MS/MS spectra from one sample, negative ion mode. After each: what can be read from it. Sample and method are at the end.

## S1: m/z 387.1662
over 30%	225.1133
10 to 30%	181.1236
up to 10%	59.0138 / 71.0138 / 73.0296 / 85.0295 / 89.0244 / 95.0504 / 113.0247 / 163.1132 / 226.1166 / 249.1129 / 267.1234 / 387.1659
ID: Ion C18H27O9-, likely [M-H]- of C18H28O9; structure open. (p = 0.77). Energy setting: 27.5.
Assigned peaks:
- 387.1659 = C18H27O9- (precursor)
- 225.1133 = C12H17O4- (C6H10O5 lost)
- 181.1236 = C11H17O2-
- 59.0138 = C2H3O2-

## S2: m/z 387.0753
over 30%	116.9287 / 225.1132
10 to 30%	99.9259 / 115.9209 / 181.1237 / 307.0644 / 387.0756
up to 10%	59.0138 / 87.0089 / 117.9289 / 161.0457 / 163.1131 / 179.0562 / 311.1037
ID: By mass alone: 163.1131 C11H15O-, 59.0138 C2H3O2-. Energy setting: 27.5.

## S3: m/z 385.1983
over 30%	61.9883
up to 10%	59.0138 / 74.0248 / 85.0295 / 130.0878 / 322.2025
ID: Ion formula probably C18H29N2O7-. (p = 0.53). Energy setting: 27.5.

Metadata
Study organism: Coriandrum sativum
Instrument: Q Exactive
Title: Reference metabolome of Coriandrum sativum, several tissues, redundant spectra removed
